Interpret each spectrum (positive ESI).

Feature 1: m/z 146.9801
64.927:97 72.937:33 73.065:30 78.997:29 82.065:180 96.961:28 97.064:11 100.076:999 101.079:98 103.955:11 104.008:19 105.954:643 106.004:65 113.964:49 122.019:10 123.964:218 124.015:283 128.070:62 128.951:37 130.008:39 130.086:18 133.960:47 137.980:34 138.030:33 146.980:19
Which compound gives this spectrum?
Formula: undetermined. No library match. Elutes at 14.8 min.

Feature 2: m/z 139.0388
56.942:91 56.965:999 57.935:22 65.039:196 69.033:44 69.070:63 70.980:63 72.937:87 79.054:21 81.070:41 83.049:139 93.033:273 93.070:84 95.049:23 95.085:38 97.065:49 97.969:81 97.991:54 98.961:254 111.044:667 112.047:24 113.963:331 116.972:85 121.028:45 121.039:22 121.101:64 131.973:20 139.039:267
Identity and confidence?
Ion formula C7H7O3+; adduct and structure open. Elutes at 14.8 min.

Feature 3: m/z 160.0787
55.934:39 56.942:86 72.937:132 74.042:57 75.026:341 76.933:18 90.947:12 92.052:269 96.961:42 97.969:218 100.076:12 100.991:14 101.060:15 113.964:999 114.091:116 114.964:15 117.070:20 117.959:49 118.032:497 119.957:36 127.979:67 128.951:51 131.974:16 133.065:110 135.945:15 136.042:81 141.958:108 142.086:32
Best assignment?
Precursor loses C3H6 to 118.032. Small ions: 114.091 C6H12NO+. Formula: undetermined. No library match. Elutes at 14.8 min.

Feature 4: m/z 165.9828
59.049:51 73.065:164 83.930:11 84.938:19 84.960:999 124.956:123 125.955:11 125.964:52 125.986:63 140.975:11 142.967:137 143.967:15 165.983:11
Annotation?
Reads as inorganic or metal-containing ion. Estimated probability 0.80. Elutes at 14.7 min.

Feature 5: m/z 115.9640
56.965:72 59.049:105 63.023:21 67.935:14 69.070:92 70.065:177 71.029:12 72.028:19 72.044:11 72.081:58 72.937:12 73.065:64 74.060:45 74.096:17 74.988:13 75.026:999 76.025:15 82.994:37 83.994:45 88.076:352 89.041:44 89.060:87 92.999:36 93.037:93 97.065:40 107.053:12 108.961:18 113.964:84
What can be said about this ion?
Formula: undetermined. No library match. Elutes at 14.7 min.

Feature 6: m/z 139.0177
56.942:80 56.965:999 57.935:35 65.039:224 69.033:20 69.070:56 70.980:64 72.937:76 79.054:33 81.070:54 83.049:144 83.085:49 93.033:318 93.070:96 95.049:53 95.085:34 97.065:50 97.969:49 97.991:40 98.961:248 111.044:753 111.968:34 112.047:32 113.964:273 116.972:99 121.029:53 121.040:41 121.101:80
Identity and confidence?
Reads as inorganic or metal-containing ion. A better scan would help confirm this. Estimated probability 0.78. Elutes at 14.8 min.

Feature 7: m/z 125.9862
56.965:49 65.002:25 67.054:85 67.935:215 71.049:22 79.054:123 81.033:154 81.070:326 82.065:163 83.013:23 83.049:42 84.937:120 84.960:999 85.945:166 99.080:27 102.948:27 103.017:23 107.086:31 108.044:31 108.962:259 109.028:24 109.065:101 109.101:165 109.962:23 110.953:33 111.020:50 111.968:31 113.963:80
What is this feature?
Formula: undetermined. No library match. Elutes at 14.7 min.

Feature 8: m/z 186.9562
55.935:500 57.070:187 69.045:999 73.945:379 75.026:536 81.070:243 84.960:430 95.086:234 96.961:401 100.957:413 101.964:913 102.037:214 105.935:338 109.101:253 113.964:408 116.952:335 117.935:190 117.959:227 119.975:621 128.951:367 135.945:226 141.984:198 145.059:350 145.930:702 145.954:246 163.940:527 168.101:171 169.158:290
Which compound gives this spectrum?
Reads as inorganic or metal-containing ion. Estimated probability 0.80. Elutes at 14.6 min.

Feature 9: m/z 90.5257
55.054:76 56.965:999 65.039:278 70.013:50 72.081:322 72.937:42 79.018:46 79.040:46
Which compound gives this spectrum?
Formula: undetermined. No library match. Elutes at 14.8 min.

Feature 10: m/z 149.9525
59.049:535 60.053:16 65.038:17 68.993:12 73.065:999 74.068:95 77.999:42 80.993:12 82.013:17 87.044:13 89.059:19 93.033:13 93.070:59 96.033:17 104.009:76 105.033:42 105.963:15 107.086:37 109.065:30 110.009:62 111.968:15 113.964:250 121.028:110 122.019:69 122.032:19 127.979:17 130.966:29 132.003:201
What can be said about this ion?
Formula: undetermined. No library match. Elutes at 14.8 min.

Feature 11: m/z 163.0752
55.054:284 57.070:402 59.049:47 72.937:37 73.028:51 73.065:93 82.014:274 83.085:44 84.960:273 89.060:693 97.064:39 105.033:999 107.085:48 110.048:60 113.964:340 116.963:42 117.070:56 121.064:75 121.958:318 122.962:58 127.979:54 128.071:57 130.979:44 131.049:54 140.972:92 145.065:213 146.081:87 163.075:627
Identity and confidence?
Ion formula C10H11O2+; adduct and structure open. Elutes at 14.8 min.

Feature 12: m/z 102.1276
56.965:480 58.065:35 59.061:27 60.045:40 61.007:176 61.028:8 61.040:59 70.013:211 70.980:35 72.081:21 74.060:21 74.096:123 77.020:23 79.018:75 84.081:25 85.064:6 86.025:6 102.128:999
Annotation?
Best ion formula, uncertain: C6H16N+. The call may need more than this one scan. Elutes at 14.8 min.

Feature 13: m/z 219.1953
55.054:216[C4H7+] 57.070:240[C4H9+] 58.065:61 71.049:48[C4H7O+] 80.106:50 89.060:999 95.086:51[C7H11+] 97.969:92 101.096:55[C6H13O+] 107.070:61[C4H11O3+] 112.047:60 113.964:114 114.112:52 129.022:95 132.993:68 134.956:99 134.995:61 137.923:58 137.964:68 141.958:487 145.956:62 156.074:93 173.048:427 174.087:60 176.985:94 179.106:50 187.085:50 191.059:298
Identity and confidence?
Likely formula C12H26O3 ([M+H]+, ion C12H27O3+). Estimated probability 0.84. Elutes at 14.8 min.

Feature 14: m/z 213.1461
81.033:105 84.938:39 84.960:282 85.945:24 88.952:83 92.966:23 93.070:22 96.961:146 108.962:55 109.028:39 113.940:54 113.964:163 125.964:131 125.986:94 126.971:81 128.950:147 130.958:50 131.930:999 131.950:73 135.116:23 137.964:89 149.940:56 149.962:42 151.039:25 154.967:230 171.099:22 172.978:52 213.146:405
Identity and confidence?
Ion formula C10H22NaO3+; adduct and structure open. Another ion of the same compound would help confirm this. Much of the strong signal is not assigned to this ion. Elutes at 14.6 min.

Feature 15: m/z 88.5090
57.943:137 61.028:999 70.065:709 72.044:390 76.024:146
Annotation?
Formula: undetermined. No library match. Elutes at 14.8 min.

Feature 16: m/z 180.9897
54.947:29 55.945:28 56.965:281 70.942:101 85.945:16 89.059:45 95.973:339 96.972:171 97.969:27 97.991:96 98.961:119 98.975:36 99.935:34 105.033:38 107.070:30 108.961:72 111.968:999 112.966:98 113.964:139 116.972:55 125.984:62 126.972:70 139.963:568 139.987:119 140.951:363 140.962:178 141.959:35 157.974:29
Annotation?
Reads as inorganic or metal-containing ion. Estimated probability 0.80. Elutes at 14.8 min.

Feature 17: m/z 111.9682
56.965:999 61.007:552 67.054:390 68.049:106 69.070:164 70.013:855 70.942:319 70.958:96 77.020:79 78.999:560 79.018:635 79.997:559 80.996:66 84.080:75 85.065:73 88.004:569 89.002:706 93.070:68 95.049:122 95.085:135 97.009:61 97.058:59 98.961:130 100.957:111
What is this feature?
Formula: undetermined. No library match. Elutes at 14.7 min.

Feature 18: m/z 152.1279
59.049:25 70.942:119 70.958:16 73.065:999[C4H9O+ loss of C2H9NO2] 74.068:46 78.999:41 79.997:18 88.004:43 89.002:12 89.060:567[C4H9O2+ loss of C2H9NO] 90.063:26 93.033:13 93.070:29 100.015:17 107.086:20 111.044:17 111.968:329 113.964:35 115.964:71 117.091:188[C6H13O2+ loss of H2O + NH3] 117.959:27 123.044:18 125.059:30 125.984:17 133.975:17 135.101:417[C6H15O3+ loss of NH3] 136.105:30 138.980:19
What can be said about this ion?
[M+NH4]+ of C6H14O3; best candidate, uncertain: 2-(2-Ethoxyethoxy)ethanol, CCOCCOCCO. Estimated probability 0.64. Elutes at 14.8 min.
Ranked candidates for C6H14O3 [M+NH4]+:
  2-(2-Ethoxyethoxy)ethanol, CCOCCOCCO 64%
  none of these 36%

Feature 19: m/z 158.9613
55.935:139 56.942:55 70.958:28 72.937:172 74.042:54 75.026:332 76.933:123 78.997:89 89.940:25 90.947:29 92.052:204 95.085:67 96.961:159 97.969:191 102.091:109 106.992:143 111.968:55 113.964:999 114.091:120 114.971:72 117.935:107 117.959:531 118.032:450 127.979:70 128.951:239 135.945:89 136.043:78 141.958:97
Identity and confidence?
Reads as inorganic or metal-containing ion. Estimated probability 0.80. Elutes at 14.6 min.

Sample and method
Listed for the study as a whole: Aspergillaceae sp., Meruliaceae sp.
Mass spectrometer: Q Exactive Plus
Extract: 50/50 methanol/water
Material: unwetted wood shavings
Project: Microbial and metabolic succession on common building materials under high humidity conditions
